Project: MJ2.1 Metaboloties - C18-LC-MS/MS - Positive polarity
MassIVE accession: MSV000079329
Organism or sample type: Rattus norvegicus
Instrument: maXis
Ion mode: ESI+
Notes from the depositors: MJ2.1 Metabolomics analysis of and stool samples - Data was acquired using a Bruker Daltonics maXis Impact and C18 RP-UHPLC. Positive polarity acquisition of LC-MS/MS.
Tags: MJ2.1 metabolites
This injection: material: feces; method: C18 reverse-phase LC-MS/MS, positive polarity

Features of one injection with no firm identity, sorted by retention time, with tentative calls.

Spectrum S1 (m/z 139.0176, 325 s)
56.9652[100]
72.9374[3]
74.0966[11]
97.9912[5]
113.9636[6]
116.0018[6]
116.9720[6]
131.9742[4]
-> Reads as inorganic or metal-containing ion.

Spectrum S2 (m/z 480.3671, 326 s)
81.0700[18] = C6H9+
93.0701[7] = C7H9+
95.0853[10] = C7H11+
107.0858[19] = C8H11+
109.1011[19] = C8H13+
119.0856[7] = C9H11+
121.1010[7] = C9H13+
123.1164[5] = C9H15+
133.1007[6] = C10H13+
135.1170[8] = C10H15+
147.1167[8] = C11H15+
149.0960[100] = C10H13O+
149.1320[10] = C11H17+
150.0997[5]
175.1476[5] = C13H19+
189.1275[18] = C13H17O+
409.3093[24] = C28H41O2+ (H9NO3 lost)
427.3220[40] = C28H43O3+ (2 H2O + NH3 lost)
-> Likely formula C28H46O5 ([M+NH4]+, ion C28H50NO5+).

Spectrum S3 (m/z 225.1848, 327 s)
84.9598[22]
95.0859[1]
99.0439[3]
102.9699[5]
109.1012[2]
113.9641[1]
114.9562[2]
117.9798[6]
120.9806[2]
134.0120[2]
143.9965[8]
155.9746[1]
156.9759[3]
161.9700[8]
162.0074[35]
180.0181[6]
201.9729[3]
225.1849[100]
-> Best ion formula, uncertain: C14H25O2+. This spectrum alone may not be enough to confirm it.

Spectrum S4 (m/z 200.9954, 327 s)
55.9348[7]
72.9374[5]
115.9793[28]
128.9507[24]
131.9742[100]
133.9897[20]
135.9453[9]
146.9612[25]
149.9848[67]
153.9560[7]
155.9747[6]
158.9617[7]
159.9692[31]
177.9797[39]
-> Reads as inorganic or metal-containing ion.

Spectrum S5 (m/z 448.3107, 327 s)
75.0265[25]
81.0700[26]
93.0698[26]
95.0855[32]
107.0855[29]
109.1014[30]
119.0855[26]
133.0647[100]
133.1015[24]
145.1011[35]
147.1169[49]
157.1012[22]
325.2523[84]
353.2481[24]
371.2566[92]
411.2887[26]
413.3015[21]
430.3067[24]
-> Fragments with one fitting formula: 157.1012 C12H13+, 147.1169 C11H15+, 145.1011 C11H13+, 133.1015 C10H13+, 119.0855 C9H11+, 109.1014 C8H13+, 107.0855 C8H11+, 95.0855 C7H11+, 93.0698 C7H9+, 81.0700 C6H9+.

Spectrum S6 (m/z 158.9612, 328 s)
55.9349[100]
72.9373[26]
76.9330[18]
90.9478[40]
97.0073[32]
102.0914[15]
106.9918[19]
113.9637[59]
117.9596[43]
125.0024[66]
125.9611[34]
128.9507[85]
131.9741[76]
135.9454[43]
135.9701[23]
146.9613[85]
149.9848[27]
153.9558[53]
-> Reads as inorganic or metal-containing ion.

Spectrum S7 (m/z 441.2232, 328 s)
69.0703[7] = C5H9+
81.0700[10] = C6H9+
93.0700[7] = C7H9+
95.0856[9] = C7H11+
107.0856[6] = C8H11+
109.1010[28] = C8H13+
119.0854[7] = C9H11+
121.1007[9] = C9H13+
123.1169[11] = C9H15+
135.1167[9] = C10H15+
145.1009[7] = C11H13+
149.0961[100] = C10H13O+
159.1166[6] = C12H15+
171.1167[6] = C13H15+
189.1269[8] = C13H17O+
354.0193[6]
423.3264[20]
441.2228[47] = precursor
-> Likely formula C24H34O6 ([M+Na]+, ion C24H34NaO6+).

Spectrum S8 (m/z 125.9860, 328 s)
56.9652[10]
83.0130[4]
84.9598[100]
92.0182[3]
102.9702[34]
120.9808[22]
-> Probably not a sample metabolite as such: calcium adduct ion, CaC3H4NO2+.

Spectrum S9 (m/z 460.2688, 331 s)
81.0700[5] = C6H9+
95.0856[6] = C7H11+
107.0853[8] = C8H11+
109.1009[7] = C8H13+
119.0855[100] = C9H11+
123.1167[5] = C9H15+
135.0804[28] = C9H11O+
149.0960[38] = C10H13O+
150.0994[5]
415.2134[4]
423.3255[6]
-> Likely formula C26H34O6 ([M+NH4]+, ion C26H38NO6+).

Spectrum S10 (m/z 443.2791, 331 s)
81.0697[4] = C6H9+
95.0855[8] = C7H11+
107.0853[5] = C8H11+
109.1011[6] = C8H13+
125.0231[5] = C6H5O3+
133.1010[4] = C10H13+
135.1165[4] = C10H15+
147.1167[4] = C11H15+
149.0965[7] = C10H13O+
159.1167[4] = C12H15+
161.1322[5] = C12H17+
259.1315[4]
303.2307[4] = C20H31O2+
407.2564[8] = C27H35O3+ (2 H2O lost)
425.2655[13]
425.3151[31]
426.3197[4]
443.2779[100] = precursor
-> Ion formula C27H39O5+; adduct and structure open.
Chance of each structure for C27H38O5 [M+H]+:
CCC(=O)OC1CCC2(C)C(CCC3C2CCC2(C)C(c4ccc(=O)oc4)CCC32O)C1, p=0.10
none of these, p=0.90

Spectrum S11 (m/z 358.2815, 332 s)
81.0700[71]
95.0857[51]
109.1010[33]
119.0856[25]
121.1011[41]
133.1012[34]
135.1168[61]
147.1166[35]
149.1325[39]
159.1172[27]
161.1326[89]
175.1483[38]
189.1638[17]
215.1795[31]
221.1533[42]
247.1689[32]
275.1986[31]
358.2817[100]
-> Fragments with one fitting formula: 161.1326 C12H17+, 149.1325 C11H17+, 147.1166 C11H15+, 135.1168 C10H15+, 133.1012 C10H13+, 121.1011 C9H13+, 119.0856 C9H11+, 109.1010 C8H13+, 95.0857 C7H11+, 81.0700 C6H9+.

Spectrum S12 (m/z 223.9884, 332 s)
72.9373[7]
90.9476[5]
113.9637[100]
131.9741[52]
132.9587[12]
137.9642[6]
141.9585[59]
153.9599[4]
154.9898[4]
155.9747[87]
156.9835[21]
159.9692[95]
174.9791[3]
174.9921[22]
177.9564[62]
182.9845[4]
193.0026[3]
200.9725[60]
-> Reads as inorganic or metal-containing ion.

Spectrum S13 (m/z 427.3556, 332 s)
81.0701[15] = C6H9+
83.0855[6] = C6H11+
93.0702[8] = C7H9+
95.0855[16] = C7H11+
107.0856[14] = C8H11+
109.1011[7] = C8H13+
119.0854[7] = C9H11+
121.1012[15] = C9H13+
123.1171[5] = C9H15+
133.1010[7] = C10H13+
145.1013[7] = C11H13+
149.0962[100] = C10H13O+
155.0102[18]
159.1166[5] = C12H15+
175.1125[5] = C12H15O+
189.1268[34] = C13H17O+
203.1429[5] = C14H19O+
409.3070[13]
-> Likely formula C29H46O2 ([M+H]+, ion C29H47O2+). Class: Prenol lipids.
Chance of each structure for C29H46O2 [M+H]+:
CC(C)=CCCC(C)=CCCC(C)CCCC1(C)CCc2c(C)c(O)c(C)c(C)c2O1, p=0.14
CC(=CCCC1(C)CCc2c(C)cc(C)c(C)c2O1)CCC=C(C)CCCC(C)CO (in silico), p=0.09
none of these, p=0.77

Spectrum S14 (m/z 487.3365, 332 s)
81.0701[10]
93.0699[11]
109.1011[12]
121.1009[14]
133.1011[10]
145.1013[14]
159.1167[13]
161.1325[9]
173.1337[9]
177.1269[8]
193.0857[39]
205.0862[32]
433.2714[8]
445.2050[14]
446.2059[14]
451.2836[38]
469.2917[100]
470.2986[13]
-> Fragments with one fitting formula: 161.1325 C12H17+, 159.1167 C12H15+, 145.1013 C11H13+, 133.1011 C10H13+, 121.1009 C9H13+, 109.1011 C8H13+, 93.0699 C7H9+, 81.0701 C6H9+.

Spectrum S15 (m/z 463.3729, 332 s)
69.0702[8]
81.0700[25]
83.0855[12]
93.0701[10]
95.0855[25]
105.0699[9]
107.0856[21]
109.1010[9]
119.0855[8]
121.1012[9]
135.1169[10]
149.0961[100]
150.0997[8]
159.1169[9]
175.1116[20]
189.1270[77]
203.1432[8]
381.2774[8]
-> Fragments with one fitting formula: 159.1169 C12H15+, 149.0961 C10H13O+, 135.1169 C10H15+, 121.1012 C9H13+, 119.0855 C9H11+, 109.1010 C8H13+, 107.0856 C8H11+, 105.0699 C8H9+, 95.0855 C7H11+, 93.0701 C7H9+, 83.0855 C6H11+, 81.0700 C6H9+, 69.0702 C5H9+. Candidate ion formulas, none certain: C24H51N2O6+, score 0.15.
